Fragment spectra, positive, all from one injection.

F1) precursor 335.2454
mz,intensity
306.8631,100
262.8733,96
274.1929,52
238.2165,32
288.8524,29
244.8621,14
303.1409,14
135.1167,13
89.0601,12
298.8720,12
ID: By mass alone: 89.0601 C4H9O2+. Formula: undetermined. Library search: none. tR 3236 s.

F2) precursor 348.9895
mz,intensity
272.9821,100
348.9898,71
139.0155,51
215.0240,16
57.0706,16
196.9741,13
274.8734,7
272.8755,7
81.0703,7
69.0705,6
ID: Main product ions: 81.0703 C6H9+, 57.0706 C4H9+. [M+Na]+ of C9H18Cl3O4P; probably Tris(1-chloro-2-propyl)phosphate, CC(CCl)OP(=O)(OC(C)CCl)OC(C)CCl or a near isomer. Class: Organic phosphoric acids and derivatives. (p = 0.76). tR 3226 s.
Possible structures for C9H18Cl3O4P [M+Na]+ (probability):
Tris(1-chloro-2-propyl)phosphate, CC(CCl)OP(=O)(OC(C)CCl)OC(C)CCl (0.29)
Tris(3-chloropropyl) phosphate, O=P(OCCCCl)(OCCCCl)OCCCCl (0.05)
bis(1-chloropropan-2-yl) 2-chloropropyl phosphate, CC(Cl)COP(=O)(OC(C)CCl)OC(C)CCl (0.04)
Tris(2-chloropropyl) phosphate, CC(Cl)COP(=O)(OCC(C)Cl)OCC(C)Cl (0.03)
something else (0.59)

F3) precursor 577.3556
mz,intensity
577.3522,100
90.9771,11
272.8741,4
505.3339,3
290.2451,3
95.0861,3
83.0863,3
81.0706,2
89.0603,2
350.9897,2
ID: By mass alone: 95.0861 C7H11+, 89.0603 C4H9O2+, 83.0863 C6H11+, 81.0706 C6H9+. Commonly read as 89.0603 (polyethylene glycol unit), though other structures fit. Formula: undetermined. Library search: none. tR 3242 s.

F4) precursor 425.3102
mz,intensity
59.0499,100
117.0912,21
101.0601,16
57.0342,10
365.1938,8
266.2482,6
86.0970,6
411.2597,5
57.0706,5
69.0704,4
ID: Fragments: 117.0912 C6H13O2+, 59.0499 C3H7O+. [M+H]+ of C21H44O8; probably PPG (7), CC(O)COC(C)COC(C)COC(C)COC(C)COC(C)COC(C)CO or a near isomer. Class: Organooxygen compounds. (p = 0.84). tR 3260 s.
Possible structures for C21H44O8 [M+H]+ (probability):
PPG (7), CC(O)COC(C)COC(C)COC(C)COC(C)COC(C)COC(C)CO (0.16)
CC(O)COCC(C)OCC(C)OCC(C)OCC(C)OCC(C)OCC(C)O (0.05)
something else (0.79)

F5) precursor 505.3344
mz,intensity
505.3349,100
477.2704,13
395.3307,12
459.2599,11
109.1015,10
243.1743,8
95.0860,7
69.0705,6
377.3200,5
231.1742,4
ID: Composition C24H50NaO9+; not identified further. Class: Organooxygen compounds. This ion alone may not settle the call. (p = 0.91). tR 3214 s.

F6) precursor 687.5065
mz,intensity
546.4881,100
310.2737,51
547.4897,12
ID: Neutral losses: C2H8NO4P to 546.4881. Best ion formula, uncertain: C37H72N2O7P+. (p = 0.69). tR 3238 s.

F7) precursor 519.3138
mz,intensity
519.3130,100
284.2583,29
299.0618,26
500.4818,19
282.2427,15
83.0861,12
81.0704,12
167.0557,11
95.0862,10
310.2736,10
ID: Reads as siloxane background ion. This scan alone may not settle the call. (p = 0.93). tR 3216 s.

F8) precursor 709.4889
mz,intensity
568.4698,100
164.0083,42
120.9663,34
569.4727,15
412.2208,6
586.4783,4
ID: C37H71N2NaO7P+; most likely C37H71N2O7P as [M+Na]+. No structure assigned. (p = 0.95). tR 3256 s.

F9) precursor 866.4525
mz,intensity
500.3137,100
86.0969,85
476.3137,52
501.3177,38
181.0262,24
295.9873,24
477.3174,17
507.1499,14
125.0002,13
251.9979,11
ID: By mass alone: 86.0969 C5H12N+. Formula: undetermined. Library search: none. tR 3243 s.

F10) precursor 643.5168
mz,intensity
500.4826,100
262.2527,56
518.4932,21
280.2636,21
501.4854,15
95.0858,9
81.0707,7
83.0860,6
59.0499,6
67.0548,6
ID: Fragments: 518.4932 C34H64NO2+, 500.4826 C34H62NO+, 280.2636 C18H34NO+, 262.2527 C18H32N+. [M+H]+ of C36H71N2O5P; a weak lead is CCCCCCCCCC=CCCC=CC(O)C(COP(=O)(O)CCN)NC(=O)CCCCCCCCCCCCCCC or something close to it. Class: Sphingolipids. (p = 0.52). tR 3241 s.
Possible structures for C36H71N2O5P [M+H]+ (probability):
CCCCCCCCCC=CCCC=CC(O)C(COP(=O)(O)CCN)NC(=O)CCCCCCCCCCCCCCC (0.38)
something else (0.62)

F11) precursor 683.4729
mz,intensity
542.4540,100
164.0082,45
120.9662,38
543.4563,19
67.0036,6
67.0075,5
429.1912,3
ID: Main product ions: 164.0082 C2H8NNaO4P+, 67.0036 H3O4+. Composition C35H69N2NaO7P+; not identified further. tR 3248 s.

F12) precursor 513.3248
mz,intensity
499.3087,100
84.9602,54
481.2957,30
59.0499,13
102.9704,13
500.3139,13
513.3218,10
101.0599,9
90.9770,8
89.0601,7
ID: By mass alone: 101.0599 C5H9O2+, 89.0601 C4H9O2+. Formula: undetermined. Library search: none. tR 3212 s.

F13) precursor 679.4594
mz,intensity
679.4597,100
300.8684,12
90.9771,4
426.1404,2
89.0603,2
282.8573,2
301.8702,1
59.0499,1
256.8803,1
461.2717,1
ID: Composition C33H68NaO12+; not identified further. This ion alone may not settle the call. tR 3214 s.

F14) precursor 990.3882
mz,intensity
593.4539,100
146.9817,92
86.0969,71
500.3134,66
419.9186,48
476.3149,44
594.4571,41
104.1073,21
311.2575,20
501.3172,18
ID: By mass alone: 104.1073 C5H14NO+, 86.0969 C5H12N+. Commonly read as 104.1073 (choline), though other structures fit. Formula: undetermined. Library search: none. tR 3264 s.

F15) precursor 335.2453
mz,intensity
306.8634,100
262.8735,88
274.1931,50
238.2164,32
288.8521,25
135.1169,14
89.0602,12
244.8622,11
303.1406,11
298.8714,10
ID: By mass alone: 135.1169 C10H15+, 89.0602 C4H9O2+. Formula: undetermined. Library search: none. tR 3258 s.

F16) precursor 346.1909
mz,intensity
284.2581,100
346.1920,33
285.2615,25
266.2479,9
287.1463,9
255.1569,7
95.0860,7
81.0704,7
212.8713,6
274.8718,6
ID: By mass alone: 95.0860 C7H11+, 81.0704 C6H9+. Formula: undetermined. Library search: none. tR 3244 s.

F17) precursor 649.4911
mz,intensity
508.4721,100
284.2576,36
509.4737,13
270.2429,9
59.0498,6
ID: Fragments: 270.2429 C16H32NO2+, 59.0498 C3H7O+. Best ion formula, uncertain: C34H70N2O7P+. tR 3242 s.

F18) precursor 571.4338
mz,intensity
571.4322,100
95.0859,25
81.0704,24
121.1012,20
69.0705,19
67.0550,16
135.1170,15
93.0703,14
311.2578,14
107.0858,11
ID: By mass alone: 135.1170 C10H15+, 121.1012 C9H13+, 95.0859 C7H11+, 81.0704 C6H9+, 69.0705 C5H9+. Formula: undetermined. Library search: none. tR 3230 s.

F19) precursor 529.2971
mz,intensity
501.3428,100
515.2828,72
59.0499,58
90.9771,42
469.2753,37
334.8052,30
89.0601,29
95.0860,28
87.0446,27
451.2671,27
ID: By mass alone: 95.0860 C7H11+, 89.0601 C4H9O2+, 87.0446 C4H7O2+. Commonly read as 89.0601 (polyethylene glycol unit), though other structures fit. Formula: undetermined. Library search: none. tR 3213 s.

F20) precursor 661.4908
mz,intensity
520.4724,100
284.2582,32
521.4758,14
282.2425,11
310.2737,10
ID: Neutral losses: C2H8NO4P to 520.4724. Assigned ions: 520.4724 C33H62NO3+, 284.2582 C17H34NO2+. C35H70N2O7P+; most likely C35H69N2O7P as [M+H]+. No structure assigned. (p = 0.84). tR 3211 s.

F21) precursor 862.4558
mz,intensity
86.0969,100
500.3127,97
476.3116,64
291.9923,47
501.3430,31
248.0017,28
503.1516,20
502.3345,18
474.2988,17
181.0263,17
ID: By mass alone: 86.0969 C5H12N+. Formula: undetermined. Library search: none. tR 3216 s.

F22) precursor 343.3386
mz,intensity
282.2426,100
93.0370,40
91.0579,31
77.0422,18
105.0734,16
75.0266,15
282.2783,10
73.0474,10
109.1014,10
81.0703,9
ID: By mass alone: 109.1014 C8H13+, 81.0703 C6H9+. Formula: undetermined. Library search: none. tR 3251 s.

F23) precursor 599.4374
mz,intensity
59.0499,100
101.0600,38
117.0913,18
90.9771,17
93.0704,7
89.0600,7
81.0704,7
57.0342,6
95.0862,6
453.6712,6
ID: Peaks explained: 117.0913 C6H13O2+, 101.0600 C5H9O2+, 93.0704 C7H9+, 89.0600 C4H9O2+, 81.0704 C6H9+, 59.0499 C3H7O+. [M+H]+ of C30H62O11; a weak lead is CC(O)COC(C)COC(C)COC(C)COC(C)COCC(C)OCC(C)OCC(C)OCC(C)OCC(C)O or something close to it. Class: Organooxygen compounds. (p = 0.52). tR 3219 s.
Possible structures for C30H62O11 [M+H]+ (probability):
PPG (10), CC(O)COC(C)COC(C)COC(C)COC(C)COC(C)COC(C)COC(C)COC(C)COC(C)CO (0.30)
CC(O)COC(C)COC(C)COC(C)COC(C)COCC(C)OCC(C)OCC(C)OCC(C)OCC(C)O (0.13)
something else (0.57)

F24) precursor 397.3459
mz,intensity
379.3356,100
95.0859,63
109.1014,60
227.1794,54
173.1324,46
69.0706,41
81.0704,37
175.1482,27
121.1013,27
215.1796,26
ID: Neutral losses: H2O to 379.3356. By mass alone: 173.1324 C13H17+, 109.1014 C8H13+, 95.0859 C7H11+, 81.0704 C6H9+, 69.0706 C5H9+. Formula: undetermined. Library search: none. tR 3216 s.

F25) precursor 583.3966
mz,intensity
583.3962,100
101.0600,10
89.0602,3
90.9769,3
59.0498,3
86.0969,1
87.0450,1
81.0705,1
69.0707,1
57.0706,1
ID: By mass alone: 101.0600 C5H9O2+, 89.0602 C4H9O2+, 86.0969 C5H12N+, 81.0705 C6H9+, 59.0498 C3H7O+. Commonly read as 89.0602 (polyethylene glycol unit), though other structures fit. Ranked ion formulas (unconfirmed): C34H56NaO6+, score 0.12. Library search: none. tR 3234 s.

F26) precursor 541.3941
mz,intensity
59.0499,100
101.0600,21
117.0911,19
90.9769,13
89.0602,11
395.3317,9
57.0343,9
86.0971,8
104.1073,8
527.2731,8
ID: [M+H]+ of C27H56O10; best candidate, uncertain: PPG (9), CC(O)COC(C)COC(C)COC(C)COC(C)COC(C)COC(C)COC(C)COC(C)CO. Class: Organooxygen compounds. (p = 0.70). tR 3233 s.
Possible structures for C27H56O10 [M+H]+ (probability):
PPG (9), CC(O)COC(C)COC(C)COC(C)COC(C)COC(C)COC(C)COC(C)COC(C)CO (0.70)
something else (0.30)

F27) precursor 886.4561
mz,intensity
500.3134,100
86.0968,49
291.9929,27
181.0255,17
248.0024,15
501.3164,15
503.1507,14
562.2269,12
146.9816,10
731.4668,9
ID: By mass alone: 86.0968 C5H12N+. Formula: undetermined. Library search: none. tR 3243 s.

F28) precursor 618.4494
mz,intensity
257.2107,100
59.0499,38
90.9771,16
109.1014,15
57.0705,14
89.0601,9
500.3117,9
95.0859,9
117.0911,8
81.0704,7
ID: Assigned ions: 117.0911 C6H13O2+, 109.1014 C8H13+, 95.0859 C7H11+, 81.0704 C6H9+, 59.0499 C3H7O+, 57.0705 C4H9+. Composition C33H65NO7P+; not identified further. tR 3251 s.

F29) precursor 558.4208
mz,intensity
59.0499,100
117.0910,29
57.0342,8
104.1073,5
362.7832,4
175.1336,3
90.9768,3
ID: Assigned ions: 117.0910 C6H13O2+, 59.0499 C3H7O+, 57.0342 C3H5O+. [M+NH4]+ of C27H56O10; best candidate, uncertain: PPG (9), CC(O)COC(C)COC(C)COC(C)COC(C)COC(C)COC(C)COC(C)COC(C)CO. (p = 0.57). tR 3238 s.
Possible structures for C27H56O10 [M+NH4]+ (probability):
PPG (9), CC(O)COC(C)COC(C)COC(C)COC(C)COC(C)COC(C)COC(C)COC(C)CO (0.57)
something else (0.43)

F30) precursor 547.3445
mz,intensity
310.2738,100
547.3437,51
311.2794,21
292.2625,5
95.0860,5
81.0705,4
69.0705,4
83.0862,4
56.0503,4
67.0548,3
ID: Composition C26H52NaO10+; not identified further. This ion alone may not settle the call. tR 3247 s.

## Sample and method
Sample origin: Bathymodiolus brooksi
Instrument: Q Exactive
Preparation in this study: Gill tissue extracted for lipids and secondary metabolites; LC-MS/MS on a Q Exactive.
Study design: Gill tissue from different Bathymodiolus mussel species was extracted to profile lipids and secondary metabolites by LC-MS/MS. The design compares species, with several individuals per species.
Material: gill tissue
Dataset: Bathymodiolus comp
